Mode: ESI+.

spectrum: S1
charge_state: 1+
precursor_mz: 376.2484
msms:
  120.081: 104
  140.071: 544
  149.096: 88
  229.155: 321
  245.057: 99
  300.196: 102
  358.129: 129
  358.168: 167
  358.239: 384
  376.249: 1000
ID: Ion C22H34NO4+, likely [M+H]+ of C22H33NO4; structure open. Elutes at 5.2 min.

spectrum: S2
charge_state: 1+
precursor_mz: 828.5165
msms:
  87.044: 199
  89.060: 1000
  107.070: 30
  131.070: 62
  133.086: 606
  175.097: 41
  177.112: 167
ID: [M+NH4]+ of C36H74O19, probably OCCOCCOCCOCCOCCOCCOCCOCCOCCOCCOCCOCCOCCOCCOCCOCCOCCOCCO. (p = 0.70). Elutes at 5.2 min.
Annotated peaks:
177.112: C8H17O4+ from *CCOCCOCCOCCO
175.097: C8H15O4+
133.086: C6H13O3+ from *CCOCCOCCO
131.070: C6H11O3+
89.060: C4H9O2+ from *CCOCCO
87.044: C4H7O2+
Candidates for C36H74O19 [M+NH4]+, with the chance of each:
OCCOCCOCCOCCOCCOCCOCCOCCOCCOCCOCCOCCOCCOCCOCCOCCOCCOCCO (70%)
none of these (30%)

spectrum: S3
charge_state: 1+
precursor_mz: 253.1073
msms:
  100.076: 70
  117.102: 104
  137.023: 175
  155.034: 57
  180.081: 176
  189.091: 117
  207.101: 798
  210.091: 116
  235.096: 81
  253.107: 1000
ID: Ion C13H17O5+, likely [M+H]+ of C13H16O5; structure open. (p = 0.82). Elutes at 4.8 min.
Annotated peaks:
253.107: precursor
235.096: C13H15O4+ loss of H2O
207.101: C12H15O3+ loss of CH2O2
189.091: C12H13O2+ loss of CH2O2 + H2O
155.034: C7H7O4+ loss of C6H10O
137.023: C7H5O3+

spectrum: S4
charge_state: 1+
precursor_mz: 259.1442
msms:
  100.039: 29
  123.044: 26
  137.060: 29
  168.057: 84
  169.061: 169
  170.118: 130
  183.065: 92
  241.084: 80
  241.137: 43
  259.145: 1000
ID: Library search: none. No formula scored well. Fragments with one fitting formula: 137.060 C8H9O2+, 123.044 C7H7O2+, 100.039 C4H6NO2+. Elutes at 4.9 min.

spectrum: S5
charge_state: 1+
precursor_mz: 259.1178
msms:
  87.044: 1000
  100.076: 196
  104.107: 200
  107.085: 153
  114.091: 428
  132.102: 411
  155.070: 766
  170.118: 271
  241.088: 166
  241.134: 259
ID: Ion formula probably C12H19O6+. (p = 0.51). Elutes at 5.0 min.
Annotated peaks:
155.070: C8H11O3+
107.085: C8H11+
87.044: C4H7O2+
Candidates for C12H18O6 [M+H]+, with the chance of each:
4,8,12-trimethyl-1,5,9-trioxacyclododecane-2,6,10-trione, CC1CC(=O)OC(C)CC(=O)OC(C)CC(=O)O1 (10%)
CC(=O)C1(C)CC2(O)OC(C)(C(C)=O)OC2(C)O1 (9%)
none of these (81%)

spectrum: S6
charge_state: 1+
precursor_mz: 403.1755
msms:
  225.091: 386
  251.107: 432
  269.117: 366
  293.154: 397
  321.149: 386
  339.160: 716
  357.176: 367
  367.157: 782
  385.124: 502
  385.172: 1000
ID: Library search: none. No formula scored well. Neutral losses: CH2O2 + H2O to 339.160. Elutes at 4.8 min.

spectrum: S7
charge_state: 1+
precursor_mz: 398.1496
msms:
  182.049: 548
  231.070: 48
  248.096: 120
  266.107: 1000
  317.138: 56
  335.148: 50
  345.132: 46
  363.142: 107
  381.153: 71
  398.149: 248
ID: [M+H]+ of C16H23N5O5S; a weak lead is 2-Methylthioribosyl-trans-zeatin, CSc1nc(NCC=C(C)CO)c2ncn(C3OC(CO)C(O)C3O)c2n1 or something close to it. (p = 0.51). Elutes at 5.1 min.
Annotated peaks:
398.149: precursor
266.107: C11H16N5OS+
248.096: C11H14N5S+
231.070: C11H11N4S+
182.049: C6H8N5S+
Candidates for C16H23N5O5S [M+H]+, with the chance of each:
2-Methylthioribosyl-trans-zeatin, CSc1nc(NCC=C(C)CO)c2ncn(C3OC(CO)C(O)C3O)c2n1 (27%)
none of these (73%)

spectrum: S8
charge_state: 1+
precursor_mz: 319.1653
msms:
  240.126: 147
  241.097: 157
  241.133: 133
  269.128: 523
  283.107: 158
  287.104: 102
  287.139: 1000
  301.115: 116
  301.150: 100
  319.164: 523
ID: Ion formula probably C17H23N2O4+. (p = 0.79). Elutes at 5.0 min.
Annotated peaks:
319.164: precursor
287.139: C16H19N2O3+ loss of CH4O
269.128: C16H17N2O2+ loss of CH6O2
241.133: C15H17N2O+ loss of C2H6O3
241.097: C14H13N2O2+ loss of C3H10O2
240.126: C15H16N2O+•

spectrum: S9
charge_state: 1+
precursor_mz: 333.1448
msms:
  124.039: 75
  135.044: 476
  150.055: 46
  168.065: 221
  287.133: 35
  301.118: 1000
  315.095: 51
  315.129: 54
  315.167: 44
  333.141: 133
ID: Ion formula probably C17H21N2O5+. (p = 0.79). Elutes at 5.1 min.
Annotated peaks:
333.141: precursor
301.118: C16H17N2O4+ loss of CH4O
168.065: C8H10NO3+
150.055: C8H8NO2+
135.044: C8H7O2+
124.039: C6H6NO2+

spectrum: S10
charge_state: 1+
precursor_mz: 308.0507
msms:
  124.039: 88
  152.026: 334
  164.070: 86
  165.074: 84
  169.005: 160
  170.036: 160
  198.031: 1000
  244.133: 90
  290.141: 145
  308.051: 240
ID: [M+H]+ of C15H14ClNO2S, probably Clopidogrel carboxylic acid, O=C(O)C(c1ccccc1Cl)N1CCc2sccc2C1. (p = 0.82). Elutes at 4.9 min.
Annotated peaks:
308.051: precursor
198.031: C9H9ClNO2+
170.036: C8H9ClNO+
169.005: C8H6ClO2+ from *C(C(=O)O)c1ccccc1Cl
165.074: C10H13S+
164.070: C9H10NO2+
152.026: C8H7ClN+
124.039: C6H6NO2+
Candidates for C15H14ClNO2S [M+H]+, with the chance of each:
Clopidogrel carboxylic acid, O=C(O)C(c1ccccc1Cl)N1CCc2sccc2C1 (82%)
none of these (18%)

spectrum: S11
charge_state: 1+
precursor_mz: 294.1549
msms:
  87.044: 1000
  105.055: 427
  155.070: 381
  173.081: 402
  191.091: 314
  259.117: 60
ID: Tentatively 3R-[3R-(3R-Hydroxybutyryloxy)-butyryloxy)buteric acid, CC(O)CC(=O)OC(C)CC(=O)OC(C)CC(=O)O (C12H20O7, [M+NH4]+). (p = 0.70). Elutes at 5.0 min.
Annotated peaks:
259.117: C12H19O6+ loss of H2O + NH3
191.091: C8H15O5+
173.081: C8H13O4+
155.070: C8H11O3+
105.055: C4H9O3+
87.044: C4H7O2+
Candidates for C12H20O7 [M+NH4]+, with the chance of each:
3R-[3R-(3R-Hydroxybutyryloxy)-butyryloxy)buteric acid, CC(O)CC(=O)OC(C)CC(=O)OC(C)CC(=O)O (70%)
none of these (30%)

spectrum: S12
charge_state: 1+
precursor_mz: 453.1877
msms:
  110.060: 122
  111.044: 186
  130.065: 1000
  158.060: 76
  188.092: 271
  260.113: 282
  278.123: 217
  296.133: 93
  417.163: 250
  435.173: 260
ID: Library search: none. Formula candidates: C21H29N2O9+, score 0.23. Fragments with one fitting formula: 130.065 C9H8N+, 111.044 C6H7O2+, 110.060 C6H8NO+. Often a marker: 130.065 (indole methylene); isomers are possible. Elutes at 5.0 min.

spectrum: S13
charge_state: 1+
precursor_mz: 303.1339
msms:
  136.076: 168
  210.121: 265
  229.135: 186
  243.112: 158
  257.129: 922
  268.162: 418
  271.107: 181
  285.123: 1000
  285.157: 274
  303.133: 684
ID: Ion C16H19N2O4+, likely [M+H]+ of C16H18N2O4; structure open. (p = 0.70). Elutes at 5.2 min.
Annotated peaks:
303.133: precursor
285.123: C16H17N2O3+ loss of H2O
271.107: C15H15N2O3+ loss of CH4O
257.129: C15H17N2O2+ loss of CH2O2
243.112: C14H15N2O2+ loss of C2H4O2
136.076: C8H10NO+

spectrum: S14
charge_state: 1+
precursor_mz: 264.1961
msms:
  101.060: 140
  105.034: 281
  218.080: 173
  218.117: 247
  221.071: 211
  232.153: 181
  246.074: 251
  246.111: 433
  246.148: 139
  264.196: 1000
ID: Ion formula probably C16H26NO2+. This scan alone may not settle the call. Elutes at 4.8 min.

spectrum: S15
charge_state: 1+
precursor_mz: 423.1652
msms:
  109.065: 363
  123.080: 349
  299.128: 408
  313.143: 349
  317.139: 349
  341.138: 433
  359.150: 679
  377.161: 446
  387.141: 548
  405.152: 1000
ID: Ion C21H27O9+, likely [M+H]+ of C21H26O9; structure open. Likely class: Prenol lipids. (p = 0.93). Elutes at 4.9 min.
Annotated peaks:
359.150: C20H23O6+ loss of CH2O2 + H2O
341.138: C20H21O5+ loss of CH6O4
317.139: C18H21O5+
313.143: C19H21O4+
299.128: C18H19O4+
109.065: C7H9O+

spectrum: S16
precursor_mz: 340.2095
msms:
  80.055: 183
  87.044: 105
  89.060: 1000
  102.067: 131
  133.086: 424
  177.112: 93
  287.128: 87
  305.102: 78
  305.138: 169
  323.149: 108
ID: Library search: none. No formula scored well. Fragments with one fitting formula: 133.086 C6H13O3+, 89.060 C4H9O2+, 87.044 C4H7O2+. Often a marker: 133.086 (polyethylene glycol unit), 89.060 (polyethylene glycol unit); isomers are possible. Elutes at 4.9 min.

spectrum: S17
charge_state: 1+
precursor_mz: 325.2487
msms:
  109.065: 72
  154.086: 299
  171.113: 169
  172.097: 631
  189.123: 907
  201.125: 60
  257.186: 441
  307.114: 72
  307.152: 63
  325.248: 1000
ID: Ion C18H33N2O3+, likely [M+H]+ of C18H32N2O3; structure open. (p = 0.82). Elutes at 5.1 min.
Annotated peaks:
325.248: precursor
257.186: C13H25N2O3+ loss of C5H8
189.123: C8H17N2O3+
172.097: C8H14NO3+
171.113: C8H15N2O2+
154.086: C8H12NO2+
109.065: C7H9O+

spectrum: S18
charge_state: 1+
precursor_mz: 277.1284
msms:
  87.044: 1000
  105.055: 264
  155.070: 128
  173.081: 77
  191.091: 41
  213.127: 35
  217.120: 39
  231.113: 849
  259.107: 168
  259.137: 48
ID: [M+H]+ of C12H20O7; a weak lead is 3R-[3R-(3R-Hydroxybutyryloxy)-butyryloxy)buteric acid, CC(O)CC(=O)OC(C)CC(=O)OC(C)CC(=O)O or something close to it. (p = 0.51). Elutes at 5.0 min.
Annotated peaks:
191.091: C8H15O5+ loss of C4H6O2
173.081: C8H13O4+
155.070: C8H11O3+
105.055: C4H9O3+
87.044: C4H7O2+
Candidates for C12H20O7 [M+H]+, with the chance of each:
3R-[3R-(3R-Hydroxybutyryloxy)-butyryloxy)buteric acid, CC(O)CC(=O)OC(C)CC(=O)OC(C)CC(=O)O (37%)
none of these (63%)

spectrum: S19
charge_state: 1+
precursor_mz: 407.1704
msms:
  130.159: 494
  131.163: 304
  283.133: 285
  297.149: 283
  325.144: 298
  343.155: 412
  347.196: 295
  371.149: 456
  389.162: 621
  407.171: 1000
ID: Ion formula probably C21H27O8+. (p = 0.84). Elutes at 5.0 min.
Annotated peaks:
407.171: precursor
371.149: C21H23O6+ loss of 2 H2O
343.155: C20H23O5+ loss of CH2O2 + H2O
325.144: C20H21O4+ loss of CH6O4
297.149: C19H21O3+
283.133: C18H19O3+

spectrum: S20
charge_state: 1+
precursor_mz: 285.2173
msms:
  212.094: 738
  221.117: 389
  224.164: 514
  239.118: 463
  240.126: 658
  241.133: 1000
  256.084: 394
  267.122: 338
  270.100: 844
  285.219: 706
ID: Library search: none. No formula scored well. Elutes at 5.2 min.

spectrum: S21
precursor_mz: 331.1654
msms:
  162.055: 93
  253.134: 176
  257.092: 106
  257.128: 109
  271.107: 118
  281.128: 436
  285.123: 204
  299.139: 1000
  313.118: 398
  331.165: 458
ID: Ion C18H23N2O4+, likely [M+H]+ of C18H22N2O4; structure open. (p = 0.77). Elutes at 5.1 min.
Annotated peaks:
331.165: precursor
299.139: C17H19N2O3+ loss of CH4O
285.123: C16H17N2O3+ loss of C2H6O
281.128: C17H17N2O2+ loss of CH6O2
271.107: C15H15N2O3+ loss of C3H8O
257.128: C15H17N2O2+ loss of C3H6O2
257.092: C14H13N2O3+ loss of C4H10O
253.134: C16H17N2O+ loss of C2H6O3
162.055: C9H8NO2+

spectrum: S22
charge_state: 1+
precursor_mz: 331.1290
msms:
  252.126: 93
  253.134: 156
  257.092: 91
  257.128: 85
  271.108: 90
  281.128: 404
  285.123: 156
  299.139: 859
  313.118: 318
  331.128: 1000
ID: Ion formula C17H19N2O5+; adduct and structure open. This scan alone may not settle the call. Elutes at 5.1 min.

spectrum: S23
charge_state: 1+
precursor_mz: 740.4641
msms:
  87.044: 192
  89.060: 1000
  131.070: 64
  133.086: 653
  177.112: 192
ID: [M+NH4]+ of C32H66O17, probably HO-PEG16-OH, OCCOCCOCCOCCOCCOCCOCCOCCOCCOCCOCCOCCOCCOCCOCCOCCO. (p = 0.84). Elutes at 5.0 min.
Annotated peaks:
177.112: C8H17O4+ from *CCOCCOCCOCCO
133.086: C6H13O3+ from *CCOCCOCCO
131.070: C6H11O3+
89.060: C4H9O2+ from *CCOCCO
87.044: C4H7O2+
Candidates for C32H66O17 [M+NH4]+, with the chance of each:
HO-PEG16-OH, OCCOCCOCCOCCOCCOCCOCCOCCOCCOCCOCCOCCOCCOCCOCCOCCO (84%)
none of these (16%)

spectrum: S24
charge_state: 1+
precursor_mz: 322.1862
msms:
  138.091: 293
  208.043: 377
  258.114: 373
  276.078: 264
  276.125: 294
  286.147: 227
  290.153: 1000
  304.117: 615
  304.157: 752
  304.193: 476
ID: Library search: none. No formula scored well. Elutes at 5.0 min.

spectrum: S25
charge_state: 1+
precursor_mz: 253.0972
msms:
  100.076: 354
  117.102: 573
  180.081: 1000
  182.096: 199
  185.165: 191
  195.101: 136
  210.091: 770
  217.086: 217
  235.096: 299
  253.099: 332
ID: Ion C15H13N2O2+, likely [M+H]+ of C15H12N2O2; structure open. Elutes at 4.9 min.

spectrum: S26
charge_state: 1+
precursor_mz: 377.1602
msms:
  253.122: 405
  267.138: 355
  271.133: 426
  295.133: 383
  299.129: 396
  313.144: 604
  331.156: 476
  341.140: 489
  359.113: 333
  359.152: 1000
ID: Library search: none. No formula scored well. Neutral losses: 2 H2O to 341.140, CH2O2 + H2O to 313.144. Elutes at 4.9 min.

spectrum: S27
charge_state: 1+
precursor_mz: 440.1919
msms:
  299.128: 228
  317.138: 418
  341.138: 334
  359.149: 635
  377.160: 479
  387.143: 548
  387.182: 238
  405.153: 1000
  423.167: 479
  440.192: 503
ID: Ion C21H30NO9+, likely [M+NH4]+ of C21H26O9; structure open. (p = 0.95). Elutes at 5.2 min.
Annotated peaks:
440.192: precursor
387.143: C21H23O7+ loss of 2 H2O + NH3
377.160: C20H25O7+ loss of CH5NO2
359.149: C20H23O6+ loss of CH7NO3
341.138: C20H21O5+ loss of CH9NO4
317.138: C18H21O5+
299.128: C18H19O4+

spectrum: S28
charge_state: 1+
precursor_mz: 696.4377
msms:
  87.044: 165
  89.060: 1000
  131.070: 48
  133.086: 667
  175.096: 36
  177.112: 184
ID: [M+NH4]+ of C30H62O16, probably HO-PEG15-OH, OCCOCCOCCOCCOCCOCCOCCOCCOCCOCCOCCOCCOCCOCCOCCO. Likely class: Organooxygen compounds. (p = 0.89). Elutes at 4.9 min.
Annotated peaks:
177.112: C8H17O4+ from *CCOCCOCCOCCO
133.086: C6H13O3+ from *CCOCCOCCO
131.070: C6H11O3+
89.060: C4H9O2+ from *CCOCCO
87.044: C4H7O2+
Candidates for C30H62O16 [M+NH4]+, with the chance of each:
HO-PEG15-OH, OCCOCCOCCOCCOCCOCCOCCOCCOCCOCCOCCOCCOCCOCCOCCO (89%)
none of these (11%)

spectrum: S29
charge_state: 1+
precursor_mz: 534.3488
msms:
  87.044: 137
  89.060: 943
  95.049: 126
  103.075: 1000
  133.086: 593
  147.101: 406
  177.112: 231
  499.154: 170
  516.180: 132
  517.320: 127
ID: Tentatively COCCOCCOCCOCCOCCOCCOCCOCCOCCOCCOCCO (C23H48O12, [M+NH4]+). Likely class: Organooxygen compounds. (p = 0.70). Elutes at 4.9 min.
Annotated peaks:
517.320: C23H49O12+ loss of NH3
177.112: C8H17O4+
147.101: C7H15O3+
133.086: C6H13O3+
103.075: C5H11O2+
95.049: C6H7O+
89.060: C4H9O2+
87.044: C4H7O2+
Candidates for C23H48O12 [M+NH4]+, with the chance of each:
COCCOCCOCCOCCOCCOCCOCCOCCOCCOCCOCCO (70%)
none of these (30%)

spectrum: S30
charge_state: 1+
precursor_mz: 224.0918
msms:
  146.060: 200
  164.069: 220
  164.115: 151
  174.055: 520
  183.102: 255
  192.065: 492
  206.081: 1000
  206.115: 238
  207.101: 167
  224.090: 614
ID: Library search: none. Formula candidates: C11H14NO4+, score 0.91. The first would be C11H13NO4 as [M+H]+. Under C11H14NO4+: main product ions: 206.081 C11H12NO3+, 192.065 C10H10NO3+, 174.055 C10H8NO2+, 146.060 C9H8NO+. Neutral losses: H2O to 206.081, CH4O to 192.065. Elutes at 4.9 min.

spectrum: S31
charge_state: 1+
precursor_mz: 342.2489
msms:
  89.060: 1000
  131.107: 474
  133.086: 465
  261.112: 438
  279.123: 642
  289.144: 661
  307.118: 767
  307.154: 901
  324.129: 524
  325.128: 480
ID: Ion formula C15H36NO7+; adduct and structure open. This scan alone may not settle the call. Elutes at 5.2 min.

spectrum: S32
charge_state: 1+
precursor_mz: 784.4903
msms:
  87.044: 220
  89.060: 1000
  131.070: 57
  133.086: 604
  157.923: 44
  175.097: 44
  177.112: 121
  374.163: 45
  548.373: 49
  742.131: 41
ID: [M+NH4]+ of C34H70O18, probably HO-PEG17-OH, OCCOCCOCCOCCOCCOCCOCCOCCOCCOCCOCCOCCOCCOCCOCCOCCOCCO. (p = 0.86). Elutes at 5.1 min.
Annotated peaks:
177.112: C8H17O4+ from *CCOCCOCCOCCO
175.097: C8H15O4+
133.086: C6H13O3+ from *CCOCCOCCO
131.070: C6H11O3+
89.060: C4H9O2+ from *CCOCCO
87.044: C4H7O2+
Candidates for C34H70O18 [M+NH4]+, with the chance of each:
HO-PEG17-OH, OCCOCCOCCOCCOCCOCCOCCOCCOCCOCCOCCOCCOCCOCCOCCOCCOCCO (86%)
none of these (14%)

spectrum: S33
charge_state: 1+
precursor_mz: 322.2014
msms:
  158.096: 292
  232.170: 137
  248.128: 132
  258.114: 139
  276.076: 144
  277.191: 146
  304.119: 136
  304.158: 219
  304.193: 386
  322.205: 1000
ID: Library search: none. No formula scored well. Fragments with one fitting formula: 158.096 C11H12N+. Elutes at 5.0 min.

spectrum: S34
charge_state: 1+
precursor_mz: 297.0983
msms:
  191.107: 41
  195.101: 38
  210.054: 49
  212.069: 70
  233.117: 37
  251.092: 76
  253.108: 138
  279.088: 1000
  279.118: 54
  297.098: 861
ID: Tentatively 4-Carboxynevirapine, O=C1Nc2c(C(=O)O)ccnc2N(C2CC2)c2ncccc21 (C15H12N4O3, [M+H]+). (p = 0.56). Elutes at 5.0 min.
Annotated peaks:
297.098: precursor
279.088: C15H11N4O2+ loss of H2O
253.108: C14H13N4O+ loss of CO2
251.092: C14H11N4O+ loss of CH2O2
Candidates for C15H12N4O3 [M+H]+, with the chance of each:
4-Carboxynevirapine, O=C1Nc2c(C(=O)O)ccnc2N(C2CC2)c2ncccc21 (56%)
none of these (44%)

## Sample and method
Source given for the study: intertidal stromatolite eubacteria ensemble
Mass spectrometer: Q Exactive
Sample metadata: site: S6; method: C18 reverse phase, positive ESI, Q Exactive; extract: methanol (100%); material: pool water (dissolved organic matter); setting: stromatolite barrage pool
Dataset: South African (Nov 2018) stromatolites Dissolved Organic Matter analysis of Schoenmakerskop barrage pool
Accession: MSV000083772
